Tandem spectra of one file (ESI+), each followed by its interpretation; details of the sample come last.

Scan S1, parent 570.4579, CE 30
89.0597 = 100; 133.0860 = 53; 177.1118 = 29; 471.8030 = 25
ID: C29H64NO9+; most likely C29H60O9 as [M+NH4]+. No structure assigned. A better scan would help confirm this. Observed at 885 s.
Peak assignments: 177.1118 C8H17O4+ | 133.0860 C6H13O3+ | 89.0597 C4H9O2+
Possible structures for C29H60O9 [M+NH4]+ (probability): CCCCCCCCCCCCCOCCOCCOCCOCCOCCOCCOCCOCCO 0.19 | CCCCCCCCCCCC(C)OCCOCCOCCOCCOCCOCCOCCOCCO 0.08 | CCCCCCCCCCOCCOCCOCCOCCOCCOCCOCCOCCOC(C)C 0.04 | CC(C)CCCCCCCCCCOCCOCCOCCOCCOCCOCCOCCOCCO 0.03 | other 0.66

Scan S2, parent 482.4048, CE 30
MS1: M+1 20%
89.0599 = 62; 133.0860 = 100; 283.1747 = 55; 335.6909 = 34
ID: C25H56NO7+; most likely C25H52O7 as [M+NH4]+. No structure assigned. A better scan would help confirm this. Observed at 885 s.
Peak assignments: 283.1747 C12H27O7+ (C13H29N lost)
Possible structures for C25H52O7 [M+NH4]+ (probability): CCCCCCCCCCCCCOCCOCCOCCOCCOCCOCCO 0.30 | CCCCCCCCCCCC(C)OCCOCCOCCOCCOCCOCCO (in silico) 0.04 | CC(C)CCCCCCCCCCOCCOCCOCCOCCOCCOCCO 0.03 | other 0.63

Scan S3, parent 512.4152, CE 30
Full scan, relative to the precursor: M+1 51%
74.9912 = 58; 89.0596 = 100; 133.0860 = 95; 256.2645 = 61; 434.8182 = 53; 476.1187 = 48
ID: Best ion formula, uncertain: C26H58NO8+. A better scan would help confirm this. Observed at 885 s.

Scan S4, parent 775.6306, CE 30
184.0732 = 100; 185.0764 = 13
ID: Probably SM 38:1;O3, C43H88N2O7P, as [M]+. The spectrum may be mixed. Observed at 886 s.
Peak assignments: 184.0732 C5H15NO4P+

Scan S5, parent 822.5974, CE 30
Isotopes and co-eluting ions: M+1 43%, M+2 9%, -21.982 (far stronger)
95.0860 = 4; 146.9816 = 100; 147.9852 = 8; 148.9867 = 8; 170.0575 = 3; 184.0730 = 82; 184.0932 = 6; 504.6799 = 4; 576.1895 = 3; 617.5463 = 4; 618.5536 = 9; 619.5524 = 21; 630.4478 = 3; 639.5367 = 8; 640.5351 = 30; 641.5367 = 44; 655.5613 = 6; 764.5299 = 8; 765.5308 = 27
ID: Best ion formula, uncertain: C45H86NNaO8P+. Observed at 886 s.
Peak assignments: 655.5613 C41H76NaO4+ (C4H10NO4P lost) | 184.0932 C7H15NNaO3+ | 146.9816 C2H5NaO4P+ | 95.0860 C7H11+

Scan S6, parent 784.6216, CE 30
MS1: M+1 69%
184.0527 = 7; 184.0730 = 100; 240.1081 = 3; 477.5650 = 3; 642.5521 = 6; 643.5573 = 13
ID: Best ion formula, uncertain: C45H87NO7P+. Observed at 886 s.
Peak assignments: 184.0730 C5H15NO4P+

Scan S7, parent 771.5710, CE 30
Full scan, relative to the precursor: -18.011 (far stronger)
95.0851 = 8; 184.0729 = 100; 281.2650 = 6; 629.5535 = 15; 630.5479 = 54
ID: Best ion formula, uncertain: C43H81NO8P+. The selected precursor is its M+1 isotope peak. Observed at 886 s.

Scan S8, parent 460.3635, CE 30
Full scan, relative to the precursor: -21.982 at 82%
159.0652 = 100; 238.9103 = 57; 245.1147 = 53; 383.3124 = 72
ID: Best ion formula, uncertain: C25H50NO6+. Observed at 886 s.

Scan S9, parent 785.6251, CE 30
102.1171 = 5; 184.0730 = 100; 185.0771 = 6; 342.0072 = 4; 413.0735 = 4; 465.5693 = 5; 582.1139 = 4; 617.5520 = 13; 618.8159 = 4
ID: Best ion formula, uncertain: C45H87NO7P+. Observed at 887 s.

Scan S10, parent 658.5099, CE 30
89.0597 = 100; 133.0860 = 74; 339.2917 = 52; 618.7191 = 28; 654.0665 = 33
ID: Best ion formula, uncertain: C33H72NO11+. Observed at 887 s.
Peak assignments: 339.2917 C24H37N+• | 133.0860 C6H13O3+ | 89.0597 C4H9O2+

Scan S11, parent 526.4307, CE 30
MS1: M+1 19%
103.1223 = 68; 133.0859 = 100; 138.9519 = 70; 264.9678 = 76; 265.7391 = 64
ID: Best ion formula, uncertain: C27H60NO8+. A better scan would help confirm this. Some main peaks are unassigned, so the spectrum may be mixed. Observed at 887 s.

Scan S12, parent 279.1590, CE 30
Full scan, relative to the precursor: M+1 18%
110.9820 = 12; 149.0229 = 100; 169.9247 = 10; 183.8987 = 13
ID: C16H23O4+; most likely C16H22O4 as [M+H]+. No structure assigned. Observed at 887 s.
Peak assignments: 149.0229 C8H5O3+ (C8H18O lost)
Possible structures for C16H22O4 [M+H]+ (probability): Diisobutyl phthalate, CC(C)COC(=O)c1ccccc1C(=O)OCC(C)C 0.26 | Dibutyl phthalate, CCCCOC(=O)c1ccccc1C(=O)OCCCC 0.05 | Octyl hydrogen phthalate, CCCCCCCCOC(=O)c1ccccc1C(=O)O 0.04 | other 0.65

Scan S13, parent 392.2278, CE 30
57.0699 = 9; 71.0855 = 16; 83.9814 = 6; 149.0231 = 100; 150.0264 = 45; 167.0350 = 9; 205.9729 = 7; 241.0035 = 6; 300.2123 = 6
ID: Best ion formula, uncertain: C18H34NO8+. This spectrum alone may not be enough to confirm it. The spectrum may be mixed. Observed at 888 s.
Peak assignments: 149.0231 C8H5O3+ | 71.0855 C5H11+ | 57.0699 C4H9+

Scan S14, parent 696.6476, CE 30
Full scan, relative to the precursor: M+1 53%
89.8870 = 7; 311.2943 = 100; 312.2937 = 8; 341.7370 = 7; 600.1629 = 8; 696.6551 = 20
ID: Best ion formula, uncertain: C43H86NO5+. A better scan would help confirm this. Observed at 888 s.
Peak assignments: 696.6551 C43H86NO5+ (precursor) | 311.2943 C20H39O2+
Possible structures for C43H86NO5 [M]+ (probability): 2-hydroxyethyl-methyl-bis(2-octadecanoyloxyethyl)azanium, CCCCCCCCCCCCCCCCCC(=O)OCC[N+](C)(CCO)CCOC(=O)CCCCCCCCCCCCCCCCC 0.19 | other 0.81

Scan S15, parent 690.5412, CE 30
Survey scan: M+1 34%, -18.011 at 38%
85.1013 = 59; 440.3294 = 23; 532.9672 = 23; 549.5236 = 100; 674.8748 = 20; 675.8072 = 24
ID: Reads as inorganic or metal-containing ion. Observed at 888 s.

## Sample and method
Source: Caenorhabditis elegans
Acquired on: Thermo Orbitrap ID-X Tribrid
Sample metadata: medium: NGM plates with OP50, 51 mM NaCl; material: whole worms (day 1 adults); genotype: wild type; time: day 1 adult; method: positive mode lipidomics, C18; chromatography: Reversed phase; Thermo Accucore Vanquish C18+ UHPLC (100 x 2.1mm, 1.5um)
Title: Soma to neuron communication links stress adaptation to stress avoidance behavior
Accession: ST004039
